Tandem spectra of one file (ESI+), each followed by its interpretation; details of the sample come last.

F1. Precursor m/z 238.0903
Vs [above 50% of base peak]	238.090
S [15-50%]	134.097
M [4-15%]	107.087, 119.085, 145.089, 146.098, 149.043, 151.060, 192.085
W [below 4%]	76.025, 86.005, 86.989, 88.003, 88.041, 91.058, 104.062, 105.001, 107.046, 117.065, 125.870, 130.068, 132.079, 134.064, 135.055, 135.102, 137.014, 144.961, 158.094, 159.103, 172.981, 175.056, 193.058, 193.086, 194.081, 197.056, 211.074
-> Best ion formula, uncertain: C12H16NO2S+. Likely class: Carboxylic acids and derivatives. Confidence 0.61. Observed at 3.7 min.
Structure candidates for C12H15NO2S [M+H]+, most likely first: 2-(3,4-dimethylphenyl)-1,3-thiazolidine-4-carboxylic acid, Cc1ccc(C2NC(C(=O)O)CS2)cc1C (0.14); 2-(3,5-dimethylphenyl)-1,3-thiazolidine-4-carboxylic acid, Cc1cc(C)cc(C2NC(C(=O)O)CS2)c1 (0.11); 2-(4-ethylphenyl)-1,3-thiazolidine-4-carboxylic acid, CCc1ccc(C2NC(C(=O)O)CS2)cc1 (0.04); 2-(2,3-dimethylphenyl)-1,3-thiazolidine-4-carboxylic acid, Cc1cccc(C2NC(C(=O)O)CS2)c1C (0.04); 2-(2,5-dimethylphenyl)-1,3-thiazolidine-4-carboxylic acid, Cc1ccc(C)c(C2NC(C(=O)O)CS2)c1 (0.04); other (0.63)
Annotated peaks: 86.989 C3H3OS+; 88.041 C3H6NO2+; 91.058 C4H11S+; 105.001 C3H5O2S+; 107.087 C8H11+; 130.068 C6H12NS+; 134.064 C5H12NOS+; 134.097 C9H12N+; 145.089 C10H11N+•; 146.098 C10H12N+; 149.043 C9H9S+; 192.085 C11H14NS+; 238.090 precursor

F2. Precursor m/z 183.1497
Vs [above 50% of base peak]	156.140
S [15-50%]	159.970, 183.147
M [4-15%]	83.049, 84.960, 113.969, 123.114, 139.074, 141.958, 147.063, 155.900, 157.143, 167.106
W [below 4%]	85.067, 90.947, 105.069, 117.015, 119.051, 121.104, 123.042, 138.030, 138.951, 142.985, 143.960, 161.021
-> Likely formula C10H18N2O ([M+H]+, ion C10H19N2O+). This scan alone may not settle the call. Confidence 0.92. Observed at 3.8 min.
Annotated peaks: 83.049 C5H7O+; 156.140 C9H18NO+

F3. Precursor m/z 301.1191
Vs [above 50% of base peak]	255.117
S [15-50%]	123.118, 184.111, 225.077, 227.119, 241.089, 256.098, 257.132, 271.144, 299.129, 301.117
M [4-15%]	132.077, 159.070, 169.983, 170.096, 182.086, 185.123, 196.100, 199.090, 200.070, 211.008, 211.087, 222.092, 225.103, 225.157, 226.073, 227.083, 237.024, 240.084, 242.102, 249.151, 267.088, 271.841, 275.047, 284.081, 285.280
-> Best ion formula, uncertain: C16H17N2O4+. This scan alone may not settle the call. Observed at 3.7 min.

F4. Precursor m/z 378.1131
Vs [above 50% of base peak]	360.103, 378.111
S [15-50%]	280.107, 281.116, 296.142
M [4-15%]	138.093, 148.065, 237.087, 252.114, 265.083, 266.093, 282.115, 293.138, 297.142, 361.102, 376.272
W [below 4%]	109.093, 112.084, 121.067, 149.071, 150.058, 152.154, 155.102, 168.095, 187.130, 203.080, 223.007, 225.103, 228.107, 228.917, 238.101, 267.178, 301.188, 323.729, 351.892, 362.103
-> Best ion formula, uncertain: C17H20N3O5S+. Confidence 0.58. Observed at 3.8 min.
Annotated peaks: 149.071 C8H9N2O+; 223.007 C10H7O4S+; 225.103 C14H13N2O+; 237.087 C11H13N2O4+; 238.101 C11H16N3OS+; 252.114 C15H14N3O+; 265.083 C12H13N2O5+; 266.093 C15H12N3O2+; 280.107 C13H16N2O5+•; 281.116 C13H17N2O5+; 293.138 C14H19N3O4+•; 296.142 C17H18N3O2+; 360.103 C17H18N3O4S+; 378.111 precursor

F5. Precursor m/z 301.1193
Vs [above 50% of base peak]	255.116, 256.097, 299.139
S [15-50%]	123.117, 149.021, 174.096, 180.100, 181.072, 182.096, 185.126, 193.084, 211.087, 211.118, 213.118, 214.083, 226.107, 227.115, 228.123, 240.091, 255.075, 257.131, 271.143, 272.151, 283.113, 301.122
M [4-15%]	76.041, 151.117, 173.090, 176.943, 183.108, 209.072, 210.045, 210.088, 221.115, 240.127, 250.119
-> Likely formula C16H16N2O4 ([M+H]+, ion C16H17N2O4+). Observed at 3.8 min.

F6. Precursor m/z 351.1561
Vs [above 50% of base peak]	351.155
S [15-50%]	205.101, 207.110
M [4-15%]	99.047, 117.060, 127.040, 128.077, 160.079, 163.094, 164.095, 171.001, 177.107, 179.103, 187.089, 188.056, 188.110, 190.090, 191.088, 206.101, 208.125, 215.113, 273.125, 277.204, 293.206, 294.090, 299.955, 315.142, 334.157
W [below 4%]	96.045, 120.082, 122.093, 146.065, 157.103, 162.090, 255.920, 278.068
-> Best ion formula, uncertain: C17H23N2O6+. This scan alone may not settle the call. Observed at 3.7 min.

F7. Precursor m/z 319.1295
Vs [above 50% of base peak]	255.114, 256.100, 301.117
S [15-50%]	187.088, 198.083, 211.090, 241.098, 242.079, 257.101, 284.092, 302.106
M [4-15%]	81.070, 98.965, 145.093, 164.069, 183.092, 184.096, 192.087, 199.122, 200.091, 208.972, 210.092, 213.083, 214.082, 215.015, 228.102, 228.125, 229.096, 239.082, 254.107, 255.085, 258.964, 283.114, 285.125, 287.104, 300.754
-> Best ion formula, uncertain: C16H19N2O5+. This ion alone may not settle the call. Observed at 3.8 min.

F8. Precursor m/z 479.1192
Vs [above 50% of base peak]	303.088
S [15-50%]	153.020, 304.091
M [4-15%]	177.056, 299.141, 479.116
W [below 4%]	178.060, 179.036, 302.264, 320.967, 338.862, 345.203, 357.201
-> Best ion formula, uncertain: C22H23O12+. This scan alone may not settle the call. Confidence 0.90. Observed at 3.9 min.
Annotated peaks: 177.056 C10H9O3+; 303.088 C16H15O6+; 479.116 precursor

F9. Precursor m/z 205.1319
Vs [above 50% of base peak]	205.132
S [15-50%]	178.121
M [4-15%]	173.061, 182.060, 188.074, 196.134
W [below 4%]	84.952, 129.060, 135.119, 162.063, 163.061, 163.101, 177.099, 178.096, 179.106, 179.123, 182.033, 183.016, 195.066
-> Composition C10H18N2NaO+; not identified further. This scan alone may not settle the call. Observed at 3.8 min.

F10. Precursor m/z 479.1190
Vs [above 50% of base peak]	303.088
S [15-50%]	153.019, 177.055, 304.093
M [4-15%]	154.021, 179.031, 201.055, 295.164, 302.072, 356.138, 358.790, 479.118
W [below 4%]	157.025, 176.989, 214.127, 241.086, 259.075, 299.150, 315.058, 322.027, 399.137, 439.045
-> Best ion formula, uncertain: C22H23O12+. This scan alone may not settle the call. Confidence 0.89. Observed at 3.9 min.
Annotated peaks: 153.019 C7H5O4+; 177.055 C10H9O3+; 201.055 C12H9O3+; 303.088 C16H15O6+; 479.118 precursor

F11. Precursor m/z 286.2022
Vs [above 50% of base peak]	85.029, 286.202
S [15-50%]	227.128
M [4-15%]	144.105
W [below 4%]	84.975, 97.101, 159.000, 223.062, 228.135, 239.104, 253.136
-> Composition C15H28NO4+; not identified further. This scan alone may not settle the call. Confidence 0.98. Observed at 3.8 min.
Annotated peaks: 85.029 C4H5O2+; 97.101 C7H13+; 227.128 C12H19O4+; 286.202 precursor

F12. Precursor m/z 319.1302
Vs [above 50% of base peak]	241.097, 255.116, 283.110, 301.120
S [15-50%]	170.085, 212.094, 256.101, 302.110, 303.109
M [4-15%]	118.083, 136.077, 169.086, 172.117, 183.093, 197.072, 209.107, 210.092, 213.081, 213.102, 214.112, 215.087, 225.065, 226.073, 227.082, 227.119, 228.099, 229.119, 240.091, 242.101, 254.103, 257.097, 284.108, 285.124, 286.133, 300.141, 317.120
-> Likely formula C16H18N2O5 ([M+H]+, ion C16H19N2O5+). Confidence 0.82. Observed at 3.7 min.
Annotated peaks: 136.077 C8H10NO+; 169.086 C9H13O3+; 170.085 C11H10N2+•; 183.093 C12H11N2+; 197.072 C12H9N2O+; 210.092 C14H12NO+; 212.094 C10H14NO4+; 213.102 C13H13N2O+; 226.073 C10H12NO5+; 227.082 C13H11N2O2+; 227.119 C14H15N2O+; 240.091 C14H12N2O2+•; 241.097 C14H13N2O2+; 254.103 C12H16NO5+; 283.110 C16H15N2O3+; 301.120 C16H17N2O4+

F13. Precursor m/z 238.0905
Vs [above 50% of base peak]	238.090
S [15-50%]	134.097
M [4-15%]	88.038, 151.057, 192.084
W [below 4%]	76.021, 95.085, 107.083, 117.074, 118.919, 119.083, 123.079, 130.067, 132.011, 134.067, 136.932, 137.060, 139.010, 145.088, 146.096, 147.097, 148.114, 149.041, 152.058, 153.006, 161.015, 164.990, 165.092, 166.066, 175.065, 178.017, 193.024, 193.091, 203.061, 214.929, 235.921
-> Likely formula C12H15NO2S ([M+H]+, ion C12H16NO2S+). This scan alone may not settle the call. Confidence 0.93. Observed at 3.8 min.
Structure candidates for C12H15NO2S [M+H]+, most likely first: 2-(3,5-dimethylphenyl)-1,3-thiazolidine-4-carboxylic acid, Cc1cc(C)cc(C2NC(C(=O)O)CS2)c1 (0.28); 2-(3,4-dimethylphenyl)-1,3-thiazolidine-4-carboxylic acid, Cc1ccc(C2NC(C(=O)O)CS2)cc1C (0.24); 2-(2,5-dimethylphenyl)-1,3-thiazolidine-4-carboxylic acid, Cc1ccc(C)c(C2NC(C(=O)O)CS2)c1 (0.03); other (0.45)
Annotated peaks: 76.021 C2H6NS+; 95.085 C7H11+; 117.074 C6H13S+; 130.067 C9H8N+; 132.011 C4H6NO2S+; 134.097 C9H12N+; 137.060 C8H9O2+; 146.096 C10H12N+; 148.114 C10H14N+; 165.092 C10H13O2+; 166.066 C12H8N+; 192.084 C11H14NS+; 238.090 precursor

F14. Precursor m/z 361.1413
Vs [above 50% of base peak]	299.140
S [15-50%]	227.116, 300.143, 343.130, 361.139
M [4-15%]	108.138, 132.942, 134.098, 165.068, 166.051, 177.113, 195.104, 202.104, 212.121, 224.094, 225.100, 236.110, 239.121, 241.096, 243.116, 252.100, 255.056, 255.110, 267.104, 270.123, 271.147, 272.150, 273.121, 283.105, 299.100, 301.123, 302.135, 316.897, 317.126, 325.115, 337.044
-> Best ion formula, uncertain: C18H21N2O6+. Confidence 0.57. Observed at 3.8 min.
Annotated peaks: 134.098 C9H12N+; 165.068 C8H9N2O2+; 166.051 C8H8NO3+; 195.104 C11H15O3+; 224.094 C11H14NO4+; 225.100 C11H15NO4+•; 227.116 C11H17NO4+•; 267.104 C17H15O3+; 271.147 C16H19N2O2+; 299.140 C17H19N2O3+; 343.130 C18H19N2O5+; 361.139 precursor

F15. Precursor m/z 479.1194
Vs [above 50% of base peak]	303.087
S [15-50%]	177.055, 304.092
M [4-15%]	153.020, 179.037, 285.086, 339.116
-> Best ion formula, uncertain: C22H23O12+. This scan alone may not settle the call. Confidence 0.88. Observed at 3.8 min.
Annotated peaks: 153.020 C7H5O4+; 177.055 C10H9O3+; 303.087 C16H15O6+

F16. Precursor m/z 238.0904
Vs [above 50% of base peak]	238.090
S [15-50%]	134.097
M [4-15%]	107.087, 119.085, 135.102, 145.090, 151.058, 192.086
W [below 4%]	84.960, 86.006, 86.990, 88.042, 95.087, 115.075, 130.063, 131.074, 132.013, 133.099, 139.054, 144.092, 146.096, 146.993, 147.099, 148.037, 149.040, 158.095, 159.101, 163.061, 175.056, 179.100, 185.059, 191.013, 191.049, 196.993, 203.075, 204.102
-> Best ion formula, uncertain: C12H16NO2S+. Likely class: Carboxylic acids and derivatives. Confidence 0.69. Observed at 3.7 min.
Structure candidates for C12H15NO2S [M+H]+, most likely first: 2-(4-ethylphenyl)-1,3-thiazolidine-4-carboxylic acid, CCc1ccc(C2NC(C(=O)O)CS2)cc1 (0.38); 2-(3,4-dimethylphenyl)-1,3-thiazolidine-4-carboxylic acid, Cc1ccc(C2NC(C(=O)O)CS2)cc1C (0.04); 2-(3,5-dimethylphenyl)-1,3-thiazolidine-4-carboxylic acid, Cc1cc(C)cc(C2NC(C(=O)O)CS2)c1 (0.03); 2-(2,4-dimethylphenyl)-1,3-thiazolidine-4-carboxylic acid, Cc1ccc(C2NC(C(=O)O)CS2)c(C)c1 (0.03); other (0.52)
Annotated peaks: 86.006 C3H4NS+; 86.990 C3H3OS+; 95.087 C7H11+; 107.087 C8H11+; 119.085 C9H11+; 131.074 C9H9N+•; 134.097 C9H12N+; 139.054 C11H7+; 145.090 C10H11N+•; 151.058 C9H11S+; 192.086 C11H14NS+; 204.102 C12H14NO2+; 238.090 precursor

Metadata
Source: Homo sapiens
Mass spectrometer: maXis 4G
Preparation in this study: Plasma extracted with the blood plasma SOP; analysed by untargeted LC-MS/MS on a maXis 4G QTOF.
Material: blood plasma
Clinical group: healthy
Title: Nobel twin study blood plasma
Tags: blood, serum, twins, NAFLD, Cirrhosis
